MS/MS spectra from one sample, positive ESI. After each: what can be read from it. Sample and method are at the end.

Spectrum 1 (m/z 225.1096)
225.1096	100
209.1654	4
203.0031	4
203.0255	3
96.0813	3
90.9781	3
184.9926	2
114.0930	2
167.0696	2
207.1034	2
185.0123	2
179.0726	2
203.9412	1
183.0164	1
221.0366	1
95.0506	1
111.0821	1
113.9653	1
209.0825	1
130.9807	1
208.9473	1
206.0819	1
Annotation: Tentative composition C10H18NaO4+. RT 50 s.

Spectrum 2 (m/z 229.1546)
167.0701	100
86.0969	75	C5H12N+ (C6H9NO3 lost)
116.0709	43	C5H10NO2+ (C6H11NO lost)
229.1547	38	C11H21N2O3+ precursor
183.1132	27	C9H15N2O2+ (C2H6O lost)
84.0449	24	C4H6NO+ (C7H15NO2 lost)
118.0866	17	C5H12NO2+ (C6H9NO lost)
169.0858	13	C9H13O3+ (C2H8N2 lost)
168.0738	12
151.0755	11	C9H11O2+ (C2H10N2O lost)
130.1240	9
85.0661	8
167.1086	8
95.0868	8
97.0660	7
84.9610	7
109.0662	7
90.0928	7
126.0928	6
149.0979	6
99.0453	6
200.9206	6
Annotation: Ion C11H21N2O3+, likely [M+H]+ of C11H20N2O3; structure open. This scan alone may not settle the call. RT 48 s.
Candidates for C11H20N2O3 [M+H]+, with the chance of each: Leucylproline, CC(C)CC(N)C(=O)N1CCCC1C(=O)O (9%); H-Ile-Pro-OH, CCC(C)C(N)C(=O)N1CCCC1C(=O)O (3%); something else (88%)

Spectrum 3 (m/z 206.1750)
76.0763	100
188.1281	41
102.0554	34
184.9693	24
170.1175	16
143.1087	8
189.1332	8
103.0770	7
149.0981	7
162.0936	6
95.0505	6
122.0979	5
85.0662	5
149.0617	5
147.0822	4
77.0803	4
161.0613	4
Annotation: Tentative composition C10H24NO3+. This scan alone may not settle the call. RT 53 s.

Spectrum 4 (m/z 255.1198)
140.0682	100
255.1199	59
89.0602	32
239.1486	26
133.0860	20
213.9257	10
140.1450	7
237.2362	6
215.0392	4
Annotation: Tentative composition C11H20NaO5+. This spectrum alone may not be enough to confirm it. Some main peaks are unassigned, so the spectrum may be mixed. RT 54 s.

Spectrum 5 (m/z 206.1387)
76.0763	100	C3H10NO+ (C6H10O3 lost)
206.1386	91	C9H20NO4+ precursor
188.1282	39	C9H18NO3+ (H2O lost)
102.0554	28	C4H8NO2+ (C5H12O2 lost)
170.1176	19	C9H16NO2+ (2 H2O lost)
184.9696	12
103.0758	8	C5H11O2+ (C4H9NO2 lost)
95.0506	6
85.0654	5	C5H9O+ (C4H11NO3 lost)
189.1309	5
162.0936	5
Annotation: Likely Dexpanthenol, CC(C)(CO)C(O)C(=O)NCCCO (C9H19NO4, [M+H]+). RT 49 s.
Candidates for C9H19NO4 [M+H]+, with the chance of each: Dexpanthenol, CC(C)(CO)C(O)C(=O)NCCCO (83%); something else (17%)

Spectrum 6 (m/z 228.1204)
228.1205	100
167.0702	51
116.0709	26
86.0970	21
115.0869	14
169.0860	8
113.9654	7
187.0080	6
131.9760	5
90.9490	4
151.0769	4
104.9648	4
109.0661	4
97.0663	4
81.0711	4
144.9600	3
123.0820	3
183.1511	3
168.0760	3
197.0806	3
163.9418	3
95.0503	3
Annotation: Tentative composition C9H19NNaO4+. Another ion of the same compound would help confirm this. RT 46 s.

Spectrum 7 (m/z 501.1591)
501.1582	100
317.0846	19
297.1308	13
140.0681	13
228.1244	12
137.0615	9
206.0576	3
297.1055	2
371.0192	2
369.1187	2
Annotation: Ion C20H30NaO13+, likely [M+Na]+ of C20H30O13; structure open. RT 39 s.

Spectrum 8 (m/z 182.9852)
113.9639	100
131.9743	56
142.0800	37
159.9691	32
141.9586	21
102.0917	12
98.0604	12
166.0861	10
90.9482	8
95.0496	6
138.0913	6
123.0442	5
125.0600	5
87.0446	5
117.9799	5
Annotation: Reads as iron adduct ion (FeC5H7N2O2+). This scan alone may not settle the call. RT 46 s.

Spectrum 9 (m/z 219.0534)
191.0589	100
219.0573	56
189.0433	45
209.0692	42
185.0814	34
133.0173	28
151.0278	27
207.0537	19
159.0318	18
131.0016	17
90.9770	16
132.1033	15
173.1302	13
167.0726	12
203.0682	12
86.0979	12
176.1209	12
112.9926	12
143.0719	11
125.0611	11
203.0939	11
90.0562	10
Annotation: Reads as iron adduct ion (FeC5H15N4O2+). This scan alone may not settle the call. RT 43 s.

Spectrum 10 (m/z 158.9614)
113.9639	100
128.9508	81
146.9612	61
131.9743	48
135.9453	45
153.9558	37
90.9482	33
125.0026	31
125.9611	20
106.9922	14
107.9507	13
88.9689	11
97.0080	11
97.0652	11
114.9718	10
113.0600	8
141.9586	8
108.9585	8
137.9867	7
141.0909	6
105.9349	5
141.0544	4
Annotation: Likely inorganic or metal-containing ion. RT 51 s.

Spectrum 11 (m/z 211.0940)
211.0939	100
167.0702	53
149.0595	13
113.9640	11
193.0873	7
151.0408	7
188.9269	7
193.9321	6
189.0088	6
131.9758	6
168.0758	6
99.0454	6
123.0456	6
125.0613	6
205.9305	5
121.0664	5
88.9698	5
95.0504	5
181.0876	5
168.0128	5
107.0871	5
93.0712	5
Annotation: Tentative composition C9H16NaO4+. This scan alone may not settle the call. RT 40 s.

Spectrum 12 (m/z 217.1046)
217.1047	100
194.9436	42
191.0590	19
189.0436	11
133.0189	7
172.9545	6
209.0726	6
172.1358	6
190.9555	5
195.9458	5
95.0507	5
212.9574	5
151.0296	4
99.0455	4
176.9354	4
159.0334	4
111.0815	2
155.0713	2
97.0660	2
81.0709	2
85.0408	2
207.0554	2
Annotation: Likely inorganic or metal-containing ion. This scan alone may not settle the call. RT 45 s.

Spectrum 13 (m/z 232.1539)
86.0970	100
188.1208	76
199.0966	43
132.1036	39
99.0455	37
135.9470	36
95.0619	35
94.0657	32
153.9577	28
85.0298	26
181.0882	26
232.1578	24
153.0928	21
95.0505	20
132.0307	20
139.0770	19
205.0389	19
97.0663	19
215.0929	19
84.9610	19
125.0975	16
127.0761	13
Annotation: The ion is C11H22NO4+. Some main peaks are unassigned, so the spectrum may be mixed. RT 42 s.

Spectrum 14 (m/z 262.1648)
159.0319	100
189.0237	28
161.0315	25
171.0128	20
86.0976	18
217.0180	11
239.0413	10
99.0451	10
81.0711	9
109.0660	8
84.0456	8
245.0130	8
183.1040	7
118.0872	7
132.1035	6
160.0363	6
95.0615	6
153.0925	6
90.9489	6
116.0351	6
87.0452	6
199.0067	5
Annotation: The ion is C12H24NO5+. This scan alone may not settle the call. Some main peaks are unassigned, so the spectrum may be mixed. RT 39 s.

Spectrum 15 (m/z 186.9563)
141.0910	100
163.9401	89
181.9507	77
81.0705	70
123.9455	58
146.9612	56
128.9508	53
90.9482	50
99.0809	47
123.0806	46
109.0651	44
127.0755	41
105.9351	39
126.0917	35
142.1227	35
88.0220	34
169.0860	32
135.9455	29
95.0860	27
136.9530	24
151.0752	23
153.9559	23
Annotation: Reads as iron adduct ion (FeC4H5NO4+). This scan alone may not settle the call. RT 49 s.

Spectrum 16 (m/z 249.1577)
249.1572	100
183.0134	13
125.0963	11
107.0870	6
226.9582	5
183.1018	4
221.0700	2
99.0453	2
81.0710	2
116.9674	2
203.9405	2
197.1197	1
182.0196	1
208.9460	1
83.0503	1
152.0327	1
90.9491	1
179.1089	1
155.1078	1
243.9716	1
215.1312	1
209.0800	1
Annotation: Tentative composition C12H22N2NaO2+. This scan alone may not settle the call. RT 54 s.

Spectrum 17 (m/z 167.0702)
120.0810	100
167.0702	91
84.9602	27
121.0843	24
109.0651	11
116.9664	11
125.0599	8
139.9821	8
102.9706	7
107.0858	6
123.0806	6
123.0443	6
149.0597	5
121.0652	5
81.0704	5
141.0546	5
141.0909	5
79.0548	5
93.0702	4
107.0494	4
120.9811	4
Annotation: Fragments with one fitting formula: 125.0599 C7H9O2+, 123.0806 C8H11O+, 123.0443 C7H7O2+, 121.0652 C8H9O+, 109.0651 C7H9O+, 107.0858 C8H11+, 81.0704 C6H9+. Formula: undetermined. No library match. RT 46 s.

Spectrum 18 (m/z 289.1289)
289.1287	100	C14H17N4O3+ precursor
230.0809	58	C13H12NO3+ (CH5N3 lost)
139.0389	26	C7H7O3+ (C7H10N4 lost)
135.0440	19	C8H7O2+ (C6H10N4O lost)
123.0442	17	C7H7O2+ (C7H10N4O lost)
212.0708	12	C13H10NO2+ (CH7N3O lost)
176.1184	10	C10H14N3+ (C4H3NO3 lost)
271.1191	9	C14H15N4O2+ (H2O lost)
151.0389	7	C8H7O3+ (C6H10N4 lost)
106.0876	6
231.0876	6	C11H11N4O2+ (C3H6O lost)
111.0456	5
90.9780	4
198.0903	4
131.0830	4
237.9109	4
127.0403	4
230.0602	3
Annotation: Ion C14H17N4O3+, likely [M+H]+ of C14H16N4O3; structure open. RT 44 s.

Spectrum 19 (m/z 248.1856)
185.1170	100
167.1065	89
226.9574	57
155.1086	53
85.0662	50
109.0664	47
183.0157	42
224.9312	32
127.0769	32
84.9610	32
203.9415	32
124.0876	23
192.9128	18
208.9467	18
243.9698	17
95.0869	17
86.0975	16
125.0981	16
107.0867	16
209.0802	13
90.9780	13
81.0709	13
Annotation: Tentative composition C12H26NO4+. This scan alone may not settle the call. Some main peaks are unassigned, so the spectrum may be mixed. RT 48 s.

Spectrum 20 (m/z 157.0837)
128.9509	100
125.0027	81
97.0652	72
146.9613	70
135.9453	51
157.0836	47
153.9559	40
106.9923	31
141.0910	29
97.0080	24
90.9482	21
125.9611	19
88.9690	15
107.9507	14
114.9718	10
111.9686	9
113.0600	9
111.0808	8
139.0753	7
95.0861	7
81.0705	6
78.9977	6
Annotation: Tentative composition C6H14NaO3+. This spectrum alone may not be enough to confirm it. Some main peaks are unassigned, so the spectrum may be mixed. RT 46 s.

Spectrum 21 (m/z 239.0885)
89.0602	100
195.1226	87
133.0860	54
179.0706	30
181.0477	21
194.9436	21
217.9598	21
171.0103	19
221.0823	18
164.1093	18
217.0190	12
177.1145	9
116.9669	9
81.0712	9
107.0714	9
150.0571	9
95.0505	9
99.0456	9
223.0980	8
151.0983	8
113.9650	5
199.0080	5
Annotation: Fragments with one fitting formula: 133.0860 C6H13O3+, 89.0602 C4H9O2+. Formula: undetermined. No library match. RT 41 s.

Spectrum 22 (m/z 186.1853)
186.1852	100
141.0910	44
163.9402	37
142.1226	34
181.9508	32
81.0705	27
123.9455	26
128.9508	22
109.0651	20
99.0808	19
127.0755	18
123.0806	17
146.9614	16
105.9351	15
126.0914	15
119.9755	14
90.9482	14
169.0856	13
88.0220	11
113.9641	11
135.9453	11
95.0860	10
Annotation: Likely inorganic or metal-containing ion. This scan alone may not settle the call. RT 43 s.

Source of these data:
Listed for the study as a whole: Homo sapiens, environmental samples
Acquired on: Orbitrap (Q-Exactive)
Study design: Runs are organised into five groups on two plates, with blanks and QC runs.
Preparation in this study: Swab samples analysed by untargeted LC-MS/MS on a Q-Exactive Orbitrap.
Material: swab
